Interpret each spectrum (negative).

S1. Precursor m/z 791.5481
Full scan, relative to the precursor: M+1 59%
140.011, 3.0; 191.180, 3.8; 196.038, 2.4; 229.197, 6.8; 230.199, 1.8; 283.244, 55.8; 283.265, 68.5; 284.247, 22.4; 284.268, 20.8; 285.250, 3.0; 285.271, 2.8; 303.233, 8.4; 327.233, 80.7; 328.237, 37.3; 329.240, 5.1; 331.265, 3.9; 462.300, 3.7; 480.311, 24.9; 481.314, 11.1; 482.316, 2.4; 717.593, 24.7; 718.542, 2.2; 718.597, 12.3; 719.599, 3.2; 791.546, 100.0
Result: Lipid PE 40:6 (C45H78NO8P, [M-H]-); chains and positions are not fixed. The selected precursor is its M+1 isotope peak. Retention 10.8 min.

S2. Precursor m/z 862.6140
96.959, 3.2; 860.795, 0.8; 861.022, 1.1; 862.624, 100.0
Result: Tentatively the lipid SHexCer 40:1;O2 (C46H89NO11S, [M-H]-). The spectrum may be mixed. Retention 10.8 min.
Annotated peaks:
- 96.959 = HO4S-

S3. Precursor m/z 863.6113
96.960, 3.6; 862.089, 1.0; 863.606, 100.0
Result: Probably SHexCer 40:1;O2, C46H89NO11S, as [M-H]-. The selected precursor is its M+1 isotope peak. The spectrum may be mixed. Retention 10.8 min.

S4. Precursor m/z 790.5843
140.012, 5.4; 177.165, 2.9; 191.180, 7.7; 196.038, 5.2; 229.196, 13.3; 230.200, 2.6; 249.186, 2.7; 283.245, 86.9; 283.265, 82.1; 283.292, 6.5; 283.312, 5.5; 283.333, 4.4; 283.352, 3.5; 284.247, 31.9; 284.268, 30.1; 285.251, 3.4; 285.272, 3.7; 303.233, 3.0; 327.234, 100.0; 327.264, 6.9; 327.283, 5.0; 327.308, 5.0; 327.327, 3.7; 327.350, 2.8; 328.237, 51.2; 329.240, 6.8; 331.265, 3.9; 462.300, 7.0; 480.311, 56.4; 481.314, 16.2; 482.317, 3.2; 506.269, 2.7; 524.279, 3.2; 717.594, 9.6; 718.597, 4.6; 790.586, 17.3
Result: Best ion formula, uncertain: C46H81NO7P-. Likely class: Glycerophospholipids. The spectrum may be mixed. Retention 10.9 min.
Annotated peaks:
- 140.012 = C2H7NO4P-
- 191.180 = C14H23-
- 196.038 = C5H11NO5P-
- 229.196 = C17H25-
- 283.245 = C21H31-
- 283.265 = C18H35O2-
- 327.308 = C24H39-
- 462.300 = C23H45NO6P-
- 480.311 = C23H47NO7P-

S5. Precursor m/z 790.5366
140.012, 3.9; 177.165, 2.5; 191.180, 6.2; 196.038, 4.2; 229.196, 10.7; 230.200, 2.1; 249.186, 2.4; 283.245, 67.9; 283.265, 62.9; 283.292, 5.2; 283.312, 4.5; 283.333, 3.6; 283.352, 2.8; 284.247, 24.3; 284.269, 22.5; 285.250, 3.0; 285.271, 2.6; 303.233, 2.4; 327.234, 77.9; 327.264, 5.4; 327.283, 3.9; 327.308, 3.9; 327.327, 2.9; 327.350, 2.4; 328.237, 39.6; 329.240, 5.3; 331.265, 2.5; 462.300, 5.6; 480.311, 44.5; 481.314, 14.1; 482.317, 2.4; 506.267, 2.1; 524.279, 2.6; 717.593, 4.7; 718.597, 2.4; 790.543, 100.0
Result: Ion C45H77NO8P-, likely [M-H]- of C45H78NO8P; structure open. Likely class: Glycerophospholipids. This scan alone may not settle the call. The spectrum may be mixed. Retention 10.9 min.
Annotated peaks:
- 140.012 = C2H7NO4P-
- 191.180 = C14H23-
- 196.038 = C5H11NO5P-
- 229.196 = C17H25-
- 283.245 = C21H31-
- 283.265 = C18H35O2-
- 327.308 = C24H39-
- 462.300 = C23H45NO6P-
- 790.543 = C45H77NO8P- (precursor)

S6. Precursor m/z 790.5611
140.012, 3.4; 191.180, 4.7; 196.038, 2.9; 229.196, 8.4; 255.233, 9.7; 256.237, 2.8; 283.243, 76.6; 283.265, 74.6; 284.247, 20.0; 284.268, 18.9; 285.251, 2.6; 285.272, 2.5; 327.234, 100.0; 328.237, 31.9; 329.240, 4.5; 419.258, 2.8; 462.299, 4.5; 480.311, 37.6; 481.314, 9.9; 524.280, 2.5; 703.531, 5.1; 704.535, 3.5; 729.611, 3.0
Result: Best ion formula, uncertain: C42H81NO10P-. The spectrum may be mixed. Retention 11.0 min.
Annotated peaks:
- 191.180 = C14H23-
- 229.196 = C17H25-
- 255.233 = C16H31O2-
- 283.243 = C21H31-
- 283.265 = C18H35O2-
- 462.299 = C23H45NO6P-
- 480.311 = C23H47NO7P-

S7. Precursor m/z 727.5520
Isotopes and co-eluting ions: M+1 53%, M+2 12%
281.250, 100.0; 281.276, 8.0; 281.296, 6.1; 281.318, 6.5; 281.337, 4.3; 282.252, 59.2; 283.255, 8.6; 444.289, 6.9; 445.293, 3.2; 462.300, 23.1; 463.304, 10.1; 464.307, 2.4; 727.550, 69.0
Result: Probably PE O-36:3, C41H78NO7P, as [M-H]-. The selected precursor is its M+1 isotope peak. Retention 11.5 min.

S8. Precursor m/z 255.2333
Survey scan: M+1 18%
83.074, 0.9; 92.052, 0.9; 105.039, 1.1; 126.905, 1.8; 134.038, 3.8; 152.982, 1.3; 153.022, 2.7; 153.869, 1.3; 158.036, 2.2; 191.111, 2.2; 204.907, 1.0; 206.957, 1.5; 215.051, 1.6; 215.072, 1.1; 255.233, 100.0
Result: Ion formula C16H31O2-; adduct and structure open. May be an in-source fragment. Retention 11.5 min.
